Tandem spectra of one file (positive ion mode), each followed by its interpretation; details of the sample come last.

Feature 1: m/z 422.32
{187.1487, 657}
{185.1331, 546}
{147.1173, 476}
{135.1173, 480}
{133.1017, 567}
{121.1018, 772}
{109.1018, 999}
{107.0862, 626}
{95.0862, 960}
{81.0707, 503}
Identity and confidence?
Small ions: 109.1018 C8H13+, 107.0862 C8H11+, 95.0862 C7H11+, 81.0707 C6H9+. No confident formula. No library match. Retention time: 459 s.

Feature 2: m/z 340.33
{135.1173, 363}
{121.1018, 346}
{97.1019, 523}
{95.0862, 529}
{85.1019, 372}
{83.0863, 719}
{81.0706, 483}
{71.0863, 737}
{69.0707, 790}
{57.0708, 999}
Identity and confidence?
Small ions: 97.1019 C7H13+, 95.0862 C7H11+, 85.1019 C6H13+, 83.0863 C6H11+, 81.0706 C6H9+, 71.0863 C5H11+, 69.0707 C5H9+, 57.0708 C4H9+. No confident formula. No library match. Retention time: 459 s.

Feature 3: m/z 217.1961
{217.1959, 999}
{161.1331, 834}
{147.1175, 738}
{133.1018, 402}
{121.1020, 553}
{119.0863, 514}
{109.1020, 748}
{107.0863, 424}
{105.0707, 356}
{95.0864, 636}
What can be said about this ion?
Possibly a dimer of the ion at 109.1020. Small ions: 161.1331 C12H17+, 119.0863 C9H11+, 109.1020 C8H13+, 107.0863 C8H11+, 105.0707 C8H9+, 95.0864 C7H11+. No confident formula. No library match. Retention time: 459 s.

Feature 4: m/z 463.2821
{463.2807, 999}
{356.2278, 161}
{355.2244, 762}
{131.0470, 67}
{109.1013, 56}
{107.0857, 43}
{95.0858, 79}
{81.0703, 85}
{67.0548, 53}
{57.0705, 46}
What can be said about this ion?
Small ions: 109.1013 C8H13+, 107.0857 C8H11+, 95.0858 C7H11+, 81.0703 C6H9+, 67.0548 C5H7+, 57.0705 C4H9+. No confident formula. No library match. Retention time: 461 s.

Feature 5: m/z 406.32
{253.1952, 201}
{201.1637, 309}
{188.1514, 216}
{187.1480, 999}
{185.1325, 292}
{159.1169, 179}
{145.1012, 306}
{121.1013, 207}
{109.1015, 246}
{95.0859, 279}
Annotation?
Tentative composition C29H41O+. What was isolated is the M+1 isotope of that ion. (p = 0.54). Retention time: 461 s.

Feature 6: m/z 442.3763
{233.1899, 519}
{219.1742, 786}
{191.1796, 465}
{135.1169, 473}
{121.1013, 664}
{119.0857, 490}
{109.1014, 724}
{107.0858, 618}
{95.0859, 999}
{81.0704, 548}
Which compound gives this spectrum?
Likely formula C30H48O2 ([M+H]+, ion C30H49O2+). Likely class: Prenol lipids. What was isolated is the M+1 isotope of that ion. (p = 0.89). Retention time: 462 s.

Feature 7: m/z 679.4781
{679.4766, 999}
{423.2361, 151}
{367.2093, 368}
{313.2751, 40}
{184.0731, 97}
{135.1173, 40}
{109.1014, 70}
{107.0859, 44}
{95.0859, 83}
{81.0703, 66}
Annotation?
Small ions: 109.1014 C8H13+, 107.0859 C8H11+, 95.0859 C7H11+, 81.0703 C6H9+. No confident formula. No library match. Retention time: 463 s.

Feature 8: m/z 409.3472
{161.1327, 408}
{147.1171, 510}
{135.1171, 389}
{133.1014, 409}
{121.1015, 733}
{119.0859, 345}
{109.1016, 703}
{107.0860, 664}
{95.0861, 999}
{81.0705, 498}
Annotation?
Small ions: 161.1327 C12H17+, 119.0859 C9H11+, 109.1016 C8H13+, 107.0860 C8H11+, 95.0861 C7H11+, 81.0705 C6H9+. No confident formula. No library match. Retention time: 463 s.

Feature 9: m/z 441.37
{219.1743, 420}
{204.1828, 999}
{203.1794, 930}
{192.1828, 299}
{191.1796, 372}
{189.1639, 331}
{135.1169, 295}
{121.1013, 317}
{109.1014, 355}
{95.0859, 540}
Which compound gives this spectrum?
Small ions: 109.1014 C8H13+, 95.0859 C7H11+. No confident formula. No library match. Retention time: 464 s.

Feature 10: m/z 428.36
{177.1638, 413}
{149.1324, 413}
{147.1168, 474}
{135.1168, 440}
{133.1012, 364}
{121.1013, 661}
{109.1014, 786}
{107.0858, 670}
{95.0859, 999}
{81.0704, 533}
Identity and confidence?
Tentative composition C29H47O2+. What was isolated is the M+1 isotope of that ion. (p = 0.87). Retention time: 464 s.

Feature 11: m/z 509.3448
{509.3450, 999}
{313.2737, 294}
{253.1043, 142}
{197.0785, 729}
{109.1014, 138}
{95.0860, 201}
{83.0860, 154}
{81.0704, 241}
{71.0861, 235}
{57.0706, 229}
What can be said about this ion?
Small ions: 109.1014 C8H13+, 95.0860 C7H11+, 83.0860 C6H11+, 81.0704 C6H9+, 71.0861 C5H11+, 57.0706 C4H9+. No confident formula. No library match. Retention time: 464 s.

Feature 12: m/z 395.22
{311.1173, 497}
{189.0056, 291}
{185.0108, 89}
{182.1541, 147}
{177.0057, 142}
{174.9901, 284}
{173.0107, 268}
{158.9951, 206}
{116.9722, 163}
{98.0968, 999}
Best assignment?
Small ions: 98.0968 C6H12N+. No confident formula. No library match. Retention time: 464 s.

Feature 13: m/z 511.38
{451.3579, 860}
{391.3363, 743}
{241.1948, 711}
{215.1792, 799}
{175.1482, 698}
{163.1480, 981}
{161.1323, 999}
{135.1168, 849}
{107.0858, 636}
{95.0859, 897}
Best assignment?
Small ions: 163.1480 C12H19+, 161.1323 C12H17+, 107.0858 C8H11+, 95.0859 C7H11+. No confident formula. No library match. Retention time: 465 s.

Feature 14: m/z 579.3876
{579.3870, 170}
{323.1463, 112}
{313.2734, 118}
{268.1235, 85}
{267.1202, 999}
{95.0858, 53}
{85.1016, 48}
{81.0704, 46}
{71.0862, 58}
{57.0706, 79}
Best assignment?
Small ions: 95.0858 C7H11+, 71.0862 C5H11+, 57.0706 C4H9+. No confident formula. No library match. Retention time: 465 s.

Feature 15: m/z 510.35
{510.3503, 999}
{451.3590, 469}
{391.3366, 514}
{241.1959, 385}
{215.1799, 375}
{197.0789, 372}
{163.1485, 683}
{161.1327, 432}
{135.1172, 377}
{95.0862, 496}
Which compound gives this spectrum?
Tentative composition C27H50NaO7+. What was isolated is the M+1 isotope of that ion. (p = 0.68). Retention time: 465 s.

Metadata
Sample origin: Euphorbiaceae
Instrument: Q-Exactive Plus
Preparation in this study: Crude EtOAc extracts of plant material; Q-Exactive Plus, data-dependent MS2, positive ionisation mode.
Extract: ethyl acetate
Setting: New Caledonia
Material: plant crude extract
Method: Q-Exactive Plus, ddMS2, positive mode
Study: New Caledonian Euphorbiaceae part1
